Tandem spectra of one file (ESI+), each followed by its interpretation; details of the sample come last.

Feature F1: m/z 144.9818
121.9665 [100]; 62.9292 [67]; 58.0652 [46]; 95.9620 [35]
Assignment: Likely inorganic or metal-containing ion. Estimated probability 0.65. The spectrum may be mixed. RT 14.3 min. Energy setting: 50.

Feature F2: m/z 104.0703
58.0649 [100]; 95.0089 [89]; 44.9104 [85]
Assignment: Ion C4H10NO2+, likely [M+H]+ of C4H9NO2; structure open. RT 14.3 min. Energy setting: 50.

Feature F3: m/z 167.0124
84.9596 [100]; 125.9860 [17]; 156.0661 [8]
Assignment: Likely inorganic or metal-containing ion. This scan alone may not settle the call. Estimated probability 0.78. RT 14.4 min. Energy setting: 50.

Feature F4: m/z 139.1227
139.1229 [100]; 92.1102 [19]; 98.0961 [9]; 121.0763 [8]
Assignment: Composition C8H15N2+; not identified further. This scan alone may not settle the call. RT 14.3 min. Energy setting: 50.

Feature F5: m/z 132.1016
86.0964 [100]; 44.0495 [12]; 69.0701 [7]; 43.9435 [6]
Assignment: [M+H]+ of C6H13NO2; probably Leucine, CC(C)CC(N)C(=O)O or a near isomer. Estimated probability 0.82. RT 14.4 min. Energy setting: 50.
Peak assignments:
86.0964 C5H12N+ (loss of CH2O2)
69.0701 C5H9+ (loss of CH5NO2)
44.0495 C2H6N+ (loss of C4H8O2)
Possible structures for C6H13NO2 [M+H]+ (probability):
Leucine, CC(C)CC(N)C(=O)O, p=82%
not listed, p=18%

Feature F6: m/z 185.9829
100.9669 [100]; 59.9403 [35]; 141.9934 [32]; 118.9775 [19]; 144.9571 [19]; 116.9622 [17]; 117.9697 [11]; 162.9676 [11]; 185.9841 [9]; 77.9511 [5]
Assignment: Likely inorganic or metal-containing ion. Estimated probability 0.80. RT 14.3 min. Energy setting: 50.

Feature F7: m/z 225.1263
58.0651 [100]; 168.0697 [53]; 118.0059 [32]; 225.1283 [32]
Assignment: Composition C8H21N2O3S+; not identified further. This scan alone may not settle the call. Estimated probability 0.98. RT 14.3 min. Energy setting: 50.
Peak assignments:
225.1283 precursor
168.0697 C5H14NO3S+ (loss of C3H7N)
58.0651 C3H8N+ (loss of C5H13NO3S)
Possible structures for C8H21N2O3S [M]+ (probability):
3-aminopropyl-dimethyl-(3-sulfopropyl)azanium, C[N+](C)(CCCN)CCCS(=O)(=O)O, p=30%
not listed, p=70%

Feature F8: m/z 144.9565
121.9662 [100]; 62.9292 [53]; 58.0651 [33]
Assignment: Likely inorganic or metal-containing ion. Estimated probability 0.80. RT 14.4 min. Energy setting: 50.

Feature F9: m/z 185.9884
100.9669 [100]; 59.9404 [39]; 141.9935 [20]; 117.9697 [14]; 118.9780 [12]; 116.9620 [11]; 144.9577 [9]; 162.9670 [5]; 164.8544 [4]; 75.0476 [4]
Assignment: Likely inorganic or metal-containing ion. Estimated probability 0.80. The spectrum may be mixed. RT 14.3 min. Energy setting: 50.

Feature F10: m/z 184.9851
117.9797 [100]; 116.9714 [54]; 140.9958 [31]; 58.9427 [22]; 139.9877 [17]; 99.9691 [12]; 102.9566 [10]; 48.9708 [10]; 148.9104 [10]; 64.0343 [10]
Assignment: Likely inorganic or metal-containing ion. Estimated probability 0.80. RT 14.3 min. Energy setting: 50.

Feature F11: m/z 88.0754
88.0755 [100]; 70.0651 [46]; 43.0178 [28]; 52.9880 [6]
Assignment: Ion C4H10NO+, likely [M+H]+ of C4H9NO; structure open. Estimated probability 0.76. RT 14.4 min. Energy setting: 50.
Peak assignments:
88.0755 precursor
70.0651 C4H8N+ (loss of H2O)
43.0178 C2H3O+ (loss of C2H7N)
Possible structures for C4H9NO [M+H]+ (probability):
2-(1-Aziridinyl)ethanol, OCCN1CC1, p=10%
3-aminobut-3-en-2-ol, C=C(N)C(C)O, p=4%
(1-methylaziridin-2-yl)methanol, CN1CC1CO, p=3%
not listed, p=83%

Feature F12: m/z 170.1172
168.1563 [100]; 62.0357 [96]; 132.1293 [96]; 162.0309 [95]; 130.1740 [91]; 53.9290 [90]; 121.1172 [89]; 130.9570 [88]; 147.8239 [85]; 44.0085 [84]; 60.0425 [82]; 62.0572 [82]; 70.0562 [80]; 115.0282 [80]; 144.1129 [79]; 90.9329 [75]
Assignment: Ion formula probably C9H16NO2+. Some main peaks are unassigned, so the spectrum may be mixed. RT 14.4 min. Energy setting: 50.

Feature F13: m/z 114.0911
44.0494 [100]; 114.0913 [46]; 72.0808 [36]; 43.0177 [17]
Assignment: Ion formula probably C6H12NO+. Estimated probability 0.69. The spectrum may be mixed. RT 14.3 min. Energy setting: 50.
Peak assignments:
114.0913 precursor
72.0808 C4H10N+ (loss of C2H2O)
44.0494 C2H6N+ (loss of C4H6O)
43.0177 C2H3O+ (loss of C4H9N)

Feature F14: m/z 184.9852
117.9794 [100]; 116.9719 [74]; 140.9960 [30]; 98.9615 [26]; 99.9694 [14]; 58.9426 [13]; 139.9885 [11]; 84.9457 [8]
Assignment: Likely inorganic or metal-containing ion. Estimated probability 0.80. RT 14.4 min. Energy setting: 50.

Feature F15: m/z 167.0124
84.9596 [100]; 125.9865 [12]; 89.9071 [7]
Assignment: Likely inorganic or metal-containing ion. This scan alone may not settle the call. Estimated probability 0.78. RT 14.3 min. Energy setting: 50.

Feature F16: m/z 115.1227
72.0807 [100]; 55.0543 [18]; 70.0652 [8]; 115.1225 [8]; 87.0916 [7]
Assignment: Ion C6H15N2+, likely [M+H]+ of C6H14N2; structure open. Estimated probability 0.74. RT 14.3 min. Energy setting: 50.
Peak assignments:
115.1225 precursor
87.0916 C4H11N2+ (loss of C2H4)
72.0807 C4H10N+ (loss of C2H5N)
70.0652 C4H8N+ (loss of C2H7N)
55.0543 C4H7+ (loss of C2H8N2)
Possible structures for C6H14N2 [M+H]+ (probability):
2,4,5-trimethylimidazolidine, CC1NC(C)C(C)N1, p=5%
2-methyl-1,3-diazepane, CC1NCCCCN1, p=4%
N'-ethenylbutane-1,4-diamine, C=CNCCCCN, p=4%
2-(aziridin-1-yl)-2-methylpropan-1-amine, CC(C)(CN)N1CC1, p=3%
not listed, p=84%

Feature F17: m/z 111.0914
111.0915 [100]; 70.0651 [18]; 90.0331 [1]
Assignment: Composition C6H11N2+; not identified further. This scan alone may not settle the call. Estimated probability 0.97. RT 14.4 min. Energy setting: 50.
Peak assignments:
111.0915 precursor
70.0651 C4H8N+ (loss of C2H3N)

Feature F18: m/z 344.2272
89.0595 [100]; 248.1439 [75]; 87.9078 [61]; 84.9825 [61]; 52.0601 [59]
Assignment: [M+NH4]+ of C14H30O8; a weak lead is heptaethylene glycol, OCCOCCOCCOCCOCCOCCOCCO or something close to it. Some main peaks are unassigned, so the spectrum may be mixed. RT 14.3 min. Energy setting: 50.

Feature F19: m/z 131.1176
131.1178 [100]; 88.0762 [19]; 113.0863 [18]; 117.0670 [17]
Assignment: Ion formula probably C6H15N2O+. RT 14.3 min. Energy setting: 50.

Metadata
Instrument: Thermo Orbitrap Exploris 240
This injection: run type: blank
Dataset: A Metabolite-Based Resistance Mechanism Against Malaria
